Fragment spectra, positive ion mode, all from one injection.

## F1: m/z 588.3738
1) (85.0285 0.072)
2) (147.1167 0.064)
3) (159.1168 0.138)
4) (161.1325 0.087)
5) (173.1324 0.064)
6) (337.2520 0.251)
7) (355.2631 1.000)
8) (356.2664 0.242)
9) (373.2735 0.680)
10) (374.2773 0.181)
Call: Ion C30H54NO10+, likely [M+NH4]+ of C30H50O10; structure open. Some main peaks are unassigned, so the spectrum may be mixed. tR 3.6 min.

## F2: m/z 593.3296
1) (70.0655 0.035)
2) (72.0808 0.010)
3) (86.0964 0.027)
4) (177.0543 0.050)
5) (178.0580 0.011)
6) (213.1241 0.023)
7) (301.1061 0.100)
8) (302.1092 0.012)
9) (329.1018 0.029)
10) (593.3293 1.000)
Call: Small ions: 86.0964 C5H12N+, 72.0808 C4H10N+, 70.0655 C4H8N+. tR 3.6 min.

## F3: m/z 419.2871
1) (70.0654 0.101) (C4H8N+)
2) (81.0699 0.036) (C6H9+)
3) (86.0965 0.033) (C5H12N+)
4) (95.0854 0.033) (C7H11+)
5) (105.0334 0.028) (C7H5O+)
6) (147.0438 0.043) (C9H7O2+)
7) (167.0702 0.054) (C9H11O3+)
8) (355.0860 0.041)
9) (400.3228 0.081)
10) (419.2879 1.000) (precursor)
Call: Tentative composition C22H40N2NaO4+. This ion alone may not settle the call. Confidence 0.87. tR 3.6 min.

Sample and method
Species: Mus musculus
Instrument: Q Exactive
Method: C18 UHPLC, Q Exactive, positive mode
Material: feces
Strain: C57BL/6N
Title: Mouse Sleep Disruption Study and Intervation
Keywords: Sleep Disruption
